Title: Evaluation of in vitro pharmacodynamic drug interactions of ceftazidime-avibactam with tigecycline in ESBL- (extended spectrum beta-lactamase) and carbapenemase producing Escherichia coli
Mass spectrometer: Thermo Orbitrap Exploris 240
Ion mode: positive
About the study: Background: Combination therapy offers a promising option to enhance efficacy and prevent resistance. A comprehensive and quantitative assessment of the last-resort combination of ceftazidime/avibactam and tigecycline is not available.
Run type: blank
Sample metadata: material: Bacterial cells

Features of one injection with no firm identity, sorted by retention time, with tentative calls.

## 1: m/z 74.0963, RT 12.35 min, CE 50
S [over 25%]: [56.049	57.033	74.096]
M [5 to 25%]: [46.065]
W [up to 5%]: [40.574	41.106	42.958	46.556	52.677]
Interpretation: Ion C4H12N+, likely [M+H]+ of C4H11N; structure open. The spectrum may be mixed.

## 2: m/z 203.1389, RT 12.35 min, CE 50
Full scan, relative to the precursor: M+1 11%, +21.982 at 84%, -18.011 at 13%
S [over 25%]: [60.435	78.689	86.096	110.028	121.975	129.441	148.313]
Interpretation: Ion formula probably C9H19N2O3+. Some main peaks are unassigned, so the spectrum may be mixed.

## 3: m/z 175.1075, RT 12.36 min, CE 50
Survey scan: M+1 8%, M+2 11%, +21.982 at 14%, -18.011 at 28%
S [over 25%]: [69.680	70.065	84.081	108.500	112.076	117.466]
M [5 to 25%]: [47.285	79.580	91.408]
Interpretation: Ion formula C7H15N2O3+; adduct and structure open. Confidence 0.99.
Peak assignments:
  m/z 112.076 C6H10NO+
  m/z 84.081 C5H10N+
  m/z 70.065 C4H8N+
Ranked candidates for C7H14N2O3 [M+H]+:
  N-epsilon-Formyl-L-lysine, NC(CCCCNC=O)C(=O)O (0.14)
  not listed (0.86)

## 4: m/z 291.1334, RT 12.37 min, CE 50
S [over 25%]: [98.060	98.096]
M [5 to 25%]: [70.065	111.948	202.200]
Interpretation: Ion C15H19N2O4+, likely [M+H]+ of C15H18N2O4; structure open. Confidence 0.88. The spectrum may be mixed.
Peak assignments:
  m/z 98.096 C6H12N+
  m/z 98.060 C5H8NO+
  m/z 70.065 C4H8N+

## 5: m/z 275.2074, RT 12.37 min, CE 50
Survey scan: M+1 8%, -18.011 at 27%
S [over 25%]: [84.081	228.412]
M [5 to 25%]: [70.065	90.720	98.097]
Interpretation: Ion C12H27N4O3+, likely [M+H]+ of C12H26N4O3; structure open. Confidence 0.80.
Peak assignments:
  m/z 98.097 C6H12N+
  m/z 84.081 C5H10N+
  m/z 70.065 C4H8N+

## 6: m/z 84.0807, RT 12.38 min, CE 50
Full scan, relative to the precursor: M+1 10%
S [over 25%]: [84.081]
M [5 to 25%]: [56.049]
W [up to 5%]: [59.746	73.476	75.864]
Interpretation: Ion C5H10N+, likely [M+H]+ of C5H9N; structure open. This scan alone may not settle the call. Confidence 0.78.
Peak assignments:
  m/z 84.081 precursor
  m/z 56.049 C3H6N+
Ranked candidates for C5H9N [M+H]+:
  Pentanenitrile, CCCCC#N (0.35)
  2-Methylbutyronitrile, CCC(C)C#N (0.07)
  2-methyl-1-azabicyclo[1.1.1]pentane, CC1C2CN1C2 (0.06)
  not listed (0.52)

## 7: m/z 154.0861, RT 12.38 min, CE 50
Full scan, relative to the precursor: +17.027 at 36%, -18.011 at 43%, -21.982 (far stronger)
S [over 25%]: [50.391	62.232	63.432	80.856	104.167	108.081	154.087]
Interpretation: Ion formula C8H12NO2+; adduct and structure open. This scan alone may not settle the call.

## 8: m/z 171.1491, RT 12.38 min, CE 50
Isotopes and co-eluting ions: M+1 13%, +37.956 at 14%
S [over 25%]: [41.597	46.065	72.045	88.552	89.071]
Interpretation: 3-Cyclohexyl-1,1-dimethylurea, CN(C)C(=O)NC1CCCCC1 or a close isomer (C9H18N2O, [M+H]+). Class: Organic carbonic acids and derivatives. Confidence 0.94.
Peak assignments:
  m/z 89.071 C3H9N2O+
  m/z 72.045 C3H6NO+
  m/z 46.065 C2H8N+
Ranked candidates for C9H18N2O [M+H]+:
  3-Cyclohexyl-1,1-dimethylurea, CN(C)C(=O)NC1CCCCC1 (0.45)
  not listed (0.55)

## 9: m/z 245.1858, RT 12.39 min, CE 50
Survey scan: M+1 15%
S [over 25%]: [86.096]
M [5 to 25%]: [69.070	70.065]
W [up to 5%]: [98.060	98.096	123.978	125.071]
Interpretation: [M+H]+ of C12H24N2O3; a weak lead is H-Leu-Ile-OH, CCC(C)C(NC(=O)C(N)CC(C)C)C(=O)O or something close to it. Confidence 0.57.
Peak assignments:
  m/z 86.096 C5H12N+
  m/z 70.065 C4H8N+
  m/z 69.070 C5H9+

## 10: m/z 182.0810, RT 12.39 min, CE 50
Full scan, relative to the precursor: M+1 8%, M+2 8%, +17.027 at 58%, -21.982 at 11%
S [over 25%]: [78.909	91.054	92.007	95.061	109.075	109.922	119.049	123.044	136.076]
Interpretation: [M+H]+ of C9H11NO3, probably Tyrosine, NC(Cc1ccc(O)cc1)C(=O)O. Confidence 0.89.
Peak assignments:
  m/z 136.076 C8H10NO+ tyrosine immonium
  m/z 123.044 C7H7O2+
  m/z 119.049 C8H7O+
  m/z 91.054 C7H7+ benzyl/tropylium
Ranked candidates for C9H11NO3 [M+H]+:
  Tyrosine, NC(Cc1ccc(O)cc1)C(=O)O (0.89)
  not listed (0.11)

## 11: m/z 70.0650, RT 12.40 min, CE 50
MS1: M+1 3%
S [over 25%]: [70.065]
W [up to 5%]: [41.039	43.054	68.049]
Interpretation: Ion formula C4H8N+; adduct and structure open. Confidence 0.99.
Peak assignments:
  m/z 70.065 precursor
  m/z 43.054 C3H7+
  m/z 41.039 C3H5+

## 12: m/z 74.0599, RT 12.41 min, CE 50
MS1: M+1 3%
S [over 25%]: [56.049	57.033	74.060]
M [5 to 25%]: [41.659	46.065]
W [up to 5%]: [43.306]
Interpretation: Ion C3H8NO+, likely [M+H]+ of C3H7NO; structure open. Confidence 0.89.
Peak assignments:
  m/z 74.060 precursor
  m/z 57.033 C3H5O+
  m/z 56.049 C3H6N+
  m/z 46.065 C2H8N+
Ranked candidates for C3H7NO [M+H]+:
  Aminoacetone, CC(=O)CN (0.39)
  Propanamide, CCC(N)=O (0.09)
  2-aminoprop-2-en-1-ol, C=C(N)CO (0.03)
  not listed (0.49)

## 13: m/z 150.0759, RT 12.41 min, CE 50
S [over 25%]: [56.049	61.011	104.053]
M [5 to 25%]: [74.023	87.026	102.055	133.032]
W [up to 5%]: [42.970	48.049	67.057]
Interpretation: Ion C5H12NO4+, likely [M+H]+ of C5H11NO4; structure open. Some main peaks are unassigned, so the spectrum may be mixed. The spectrum may be mixed.

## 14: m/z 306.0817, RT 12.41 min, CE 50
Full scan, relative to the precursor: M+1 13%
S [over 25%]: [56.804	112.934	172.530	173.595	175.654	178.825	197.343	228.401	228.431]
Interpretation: Ion formula C11H16NO9+; adduct and structure open. This scan alone may not settle the call. Some main peaks are unassigned, so the spectrum may be mixed.

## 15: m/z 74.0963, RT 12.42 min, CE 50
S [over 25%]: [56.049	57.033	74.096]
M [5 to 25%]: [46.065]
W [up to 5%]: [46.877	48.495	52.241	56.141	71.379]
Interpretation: Ion C4H12N+, likely [M+H]+ of C4H11N; structure open. The spectrum may be mixed.

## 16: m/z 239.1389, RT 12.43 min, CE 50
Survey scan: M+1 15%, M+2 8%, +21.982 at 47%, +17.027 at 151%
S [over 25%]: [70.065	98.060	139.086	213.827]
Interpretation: Ion formula C12H19N2O3+; adduct and structure open. This scan alone may not settle the call. Confidence 0.97.
Peak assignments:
  m/z 139.086 C7H11N2O+
  m/z 98.060 C5H8NO+
  m/z 70.065 C4H8N+

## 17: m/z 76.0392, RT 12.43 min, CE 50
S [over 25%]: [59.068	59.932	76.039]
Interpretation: Ion formula probably C2H6NO2+. This scan alone may not settle the call. Some main peaks are unassigned, so the spectrum may be mixed.

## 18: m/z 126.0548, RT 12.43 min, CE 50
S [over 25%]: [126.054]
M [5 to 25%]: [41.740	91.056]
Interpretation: Ion formula probably C6H8NO2+. This scan alone may not settle the call. The spectrum may be mixed.

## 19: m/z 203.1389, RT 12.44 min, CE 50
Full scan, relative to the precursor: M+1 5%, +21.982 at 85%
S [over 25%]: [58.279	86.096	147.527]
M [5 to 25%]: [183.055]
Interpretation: Ion C9H19N2O3+, likely [M+H]+ of C9H18N2O3; structure open. This scan alone may not settle the call. Confidence 0.78.
Peak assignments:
  m/z 86.096 C5H12N+
Ranked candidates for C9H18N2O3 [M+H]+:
  Ala-Leu, CC(C)CC(NC(=O)C(C)N)C(=O)O (0.31)
  Ala-Ile, CCC(C)C(NC(=O)C(C)N)C(=O)O (0.05)
  Leu-ala, CC(C)CC(N)C(=O)NC(C)C(=O)O (0.04)
  not listed (0.60)

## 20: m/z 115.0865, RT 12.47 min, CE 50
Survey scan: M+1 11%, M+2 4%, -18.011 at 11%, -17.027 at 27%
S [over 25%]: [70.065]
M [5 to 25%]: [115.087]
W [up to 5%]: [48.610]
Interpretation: Ion formula C5H11N2O+; adduct and structure open. This scan alone may not settle the call. Confidence 0.98.
Peak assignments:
  m/z 115.087 precursor
  m/z 70.065 C4H8N+
Ranked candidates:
  Ornithine, NCCCC(N)C(=O)O as [M+H-H2O]+ (0.30)
  prolinamide, NC(=O)C1CCCN1 as [M+H]+ (0.08)
  3-aminopiperidin-2-one, NC1CCCNC1=O as [M+H]+ (0.04)
  not listed (0.58)

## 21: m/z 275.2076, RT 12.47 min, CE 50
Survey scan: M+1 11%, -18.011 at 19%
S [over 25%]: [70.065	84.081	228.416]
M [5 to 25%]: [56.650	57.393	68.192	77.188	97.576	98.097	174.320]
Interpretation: Ion C12H27N4O3+, likely [M+H]+ of C12H26N4O3; structure open. Class: Carboxylic acids and derivatives. Confidence 0.80.
Peak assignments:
  m/z 98.097 C6H12N+
  m/z 84.081 C5H10N+
  m/z 70.065 C4H8N+

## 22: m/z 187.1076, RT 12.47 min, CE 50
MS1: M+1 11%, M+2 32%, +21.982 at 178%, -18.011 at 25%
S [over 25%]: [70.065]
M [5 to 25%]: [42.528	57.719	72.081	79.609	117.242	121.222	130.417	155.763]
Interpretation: Ion C8H15N2O3+, likely [M+H]+ of C8H14N2O3; structure open. Some main peaks are unassigned, so the spectrum may be mixed.

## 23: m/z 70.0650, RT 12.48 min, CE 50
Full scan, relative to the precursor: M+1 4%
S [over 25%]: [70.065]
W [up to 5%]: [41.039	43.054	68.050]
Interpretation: Ion formula C4H8N+; adduct and structure open. Confidence 0.99.
Peak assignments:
  m/z 70.065 precursor
  m/z 43.054 C3H7+
  m/z 41.039 C3H5+

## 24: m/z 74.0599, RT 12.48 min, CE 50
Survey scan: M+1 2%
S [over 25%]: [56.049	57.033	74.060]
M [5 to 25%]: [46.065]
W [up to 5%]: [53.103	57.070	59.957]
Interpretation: Ion C3H8NO+, likely [M+H]+ of C3H7NO; structure open. Confidence 0.89.
Peak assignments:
  m/z 74.060 precursor
  m/z 57.033 C3H5O+
  m/z 56.049 C3H6N+
  m/z 46.065 C2H8N+
Ranked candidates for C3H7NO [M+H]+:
  Aminoacetone, CC(=O)CN (0.39)
  Propanamide, CCC(N)=O (0.09)
  2-aminoprop-2-en-1-ol, C=C(N)CO (0.03)
  not listed (0.49)

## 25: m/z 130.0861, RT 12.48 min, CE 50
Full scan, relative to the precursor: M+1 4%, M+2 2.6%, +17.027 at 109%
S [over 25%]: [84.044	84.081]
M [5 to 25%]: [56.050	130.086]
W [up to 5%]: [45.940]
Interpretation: Tentatively Pipecolic acid, O=C(O)C1CCCCN1 (C6H11NO2, [M+H]+). Class: Carboxylic acids and derivatives. Confidence 0.70.
Peak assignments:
  m/z 130.086 precursor
  m/z 84.081 C5H10N+
  m/z 84.044 C4H6NO+
  m/z 56.050 C3H6N+
Ranked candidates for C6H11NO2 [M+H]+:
  Pipecolic acid, O=C(O)C1CCCCN1 (0.70)
  not listed (0.30)
